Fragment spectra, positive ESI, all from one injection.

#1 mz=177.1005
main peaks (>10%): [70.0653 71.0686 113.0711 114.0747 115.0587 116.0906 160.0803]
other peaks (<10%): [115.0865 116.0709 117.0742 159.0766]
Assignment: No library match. No formula scored well. By mass alone: 113.0711 C5H9N2O+, 70.0653 C4H8N+. The spectrum may be mixed. Eluted at 525 s. Collision energy 57.

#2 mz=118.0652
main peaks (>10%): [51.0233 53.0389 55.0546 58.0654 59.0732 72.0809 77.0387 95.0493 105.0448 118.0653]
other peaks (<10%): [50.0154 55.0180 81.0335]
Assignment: The ion is C8H8N+. Eluted at 517 s. Collision energy 57.

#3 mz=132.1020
main peaks (>10%): [86.0965 [C5H12N+]]
other peaks (<10%): [69.0700 [C5H9+]]
Assignment: Tentatively Isoleucine, CCC(C)C(N)C(=O)O or a related isomer (C6H13NO2, [M+H]+). Eluted at 517 s. Collision energy 57.
Possible structures for C6H13NO2 [M+H]+ (probability): Isoleucine, CCC(C)C(N)C(=O)O: 0.53 | Leucine, CC(C)CC(N)C(=O)O: 0.09 | Norleucine, CCCCC(N)C(=O)O: 0.03 | something else: 0.35

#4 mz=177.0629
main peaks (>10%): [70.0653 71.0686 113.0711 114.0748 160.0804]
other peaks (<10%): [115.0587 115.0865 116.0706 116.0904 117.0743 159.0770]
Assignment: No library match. No formula scored well. By mass alone: 113.0711 C5H9N2O+, 70.0653 C4H8N+. The spectrum may be mixed. Eluted at 525 s. Collision energy 57.

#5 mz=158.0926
main peaks (>10%): [53.0389 [C4H5+] 70.0652 [C4H8N+] 77.0387 95.0492 105.0448 [C6H5N2+] 113.0710 [C5H9N2O+] 141.0006]
other peaks (<10%): [81.0336 [C5H5O+] 86.0601 114.0551 [C5H8NO2+] 115.0867 [C5H11N2O+]]
Assignment: Likely formula C6H11N3O2 ([M+H]+, ion C6H12N3O2+). The spectrum may be mixed. Eluted at 526 s. Collision energy 57.

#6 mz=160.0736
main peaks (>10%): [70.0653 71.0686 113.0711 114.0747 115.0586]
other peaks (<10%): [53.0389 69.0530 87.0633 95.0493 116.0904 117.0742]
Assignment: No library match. No formula scored well. By mass alone: 113.0711 C5H9N2O+, 70.0653 C4H8N+. The spectrum may be mixed. Eluted at 526 s. Collision energy 57.

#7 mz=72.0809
main peaks (>10%): [55.0545 [C4H7+] 57.0576 72.0809 [C4H10N+ (precursor)]]
other peaks (<10%): [53.0388 56.0498 [C3H6N+]]
Assignment: Likely formula C4H9N ([M+H]+, ion C4H10N+). Eluted at 521 s. Collision energy 57.
Possible structures (probability): Pyrrolidine, C1CCNC1 as [M+H]+: 0.42 | 1-amino-2-methylpropan-2-ol, CC(C)(O)CN as [M+H-H2O]+: 0.05 | something else: 0.53

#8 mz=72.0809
main peaks (>10%): [55.0545 [C4H7+] 56.0498 [C3H6N+] 57.0576 72.0809 [C4H10N+ (precursor)]]
other peaks (<10%): [53.0388]
Assignment: Likely formula C4H9N ([M+H]+, ion C4H10N+). Eluted at 516 s. Collision energy 57.
Possible structures (probability): Pyrrolidine, C1CCNC1 as [M+H]+: 0.42 | 1-amino-2-methylpropan-2-ol, CC(C)(O)CN as [M+H-H2O]+: 0.05 | something else: 0.53

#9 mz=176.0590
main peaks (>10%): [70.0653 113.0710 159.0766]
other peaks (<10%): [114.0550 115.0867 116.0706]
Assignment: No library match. No formula scored well. By mass alone: 115.0867 C5H11N2O+, 113.0710 C5H9N2O+, 70.0653 C4H8N+. The spectrum may be mixed. Eluted at 527 s. Collision energy 57.

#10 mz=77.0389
main peaks (>10%): [50.0154 [C4H2+•] 51.0232 [C4H3+] 53.0389 77.0387 [C6H5+ (precursor)]]
other peaks (<10%): [53.0025]
Assignment: The ion is C6H5+. May be an in-source fragment. Eluted at 520 s. Collision energy 57.

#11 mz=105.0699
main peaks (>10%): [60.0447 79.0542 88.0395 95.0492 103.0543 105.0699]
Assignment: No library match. No formula scored well. By mass alone: 103.0543 C8H7+, 79.0542 C6H7+. The spectrum may be mixed. Eluted at 517 s. Collision energy 57.

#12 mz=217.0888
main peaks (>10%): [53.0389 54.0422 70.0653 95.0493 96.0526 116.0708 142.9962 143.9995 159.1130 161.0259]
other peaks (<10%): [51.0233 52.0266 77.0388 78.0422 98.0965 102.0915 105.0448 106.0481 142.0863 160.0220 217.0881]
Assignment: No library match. No formula scored well. By mass alone: 142.0863 C7H12NO2+, 95.0493 C6H7O+, 53.0389 C4H5+. The spectrum may be mixed. Eluted at 516 s. Collision energy 57.

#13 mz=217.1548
main peaks (>10%): [70.0653 [C4H8N+] 116.0708 [C5H10NO2+] 159.1130 [C7H15N2O2+] 217.1551 [C10H21N2O3+ (precursor)]]
other peaks (<10%): [53.0389 [C4H5+] 54.0422 95.0493 [C6H7O+] 96.0526 102.0917 105.0448 106.0482 142.0864 [C7H12NO2+] 142.9962 143.9995 160.0227 161.0262]
Assignment: [M+H]+ of C10H20N2O3; best candidate, uncertain: CC(=O)CC(C)NCCCC(N)C(=O)O. Eluted at 514 s. Collision energy 57.
Possible structures for C10H20N2O3 [M+H]+ (probability): CC(=O)CC(C)NCCCC(N)C(=O)O: 0.65 | CC(=O)CC(C)NC(CCCN)C(=O)O: 0.04 | something else: 0.31

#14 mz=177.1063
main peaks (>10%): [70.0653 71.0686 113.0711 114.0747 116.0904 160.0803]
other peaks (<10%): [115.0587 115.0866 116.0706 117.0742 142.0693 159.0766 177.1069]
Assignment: The ion is C6H14N3O3+. The selected precursor is its M+1 isotope peak. Eluted at 524 s. Collision energy 57.

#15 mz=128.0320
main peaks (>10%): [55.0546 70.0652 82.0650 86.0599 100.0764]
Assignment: Best ion formula, uncertain: C3H7NNaO3+. Some main peaks are unassigned, so the spectrum may be mixed. Eluted at 516 s. Collision energy 57.

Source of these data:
Organism listed for the study: Eggerthella lenta
Mass spectrometer: Thermo Q Exactive HF hybrid Orbitrap
Sample metadata: arg group: R; sample: R_2243_TP4i_1; chromatography: HILIC; ACQUITY UPLC BEH Amide (150 x 2.1mm,1.7um)
Study: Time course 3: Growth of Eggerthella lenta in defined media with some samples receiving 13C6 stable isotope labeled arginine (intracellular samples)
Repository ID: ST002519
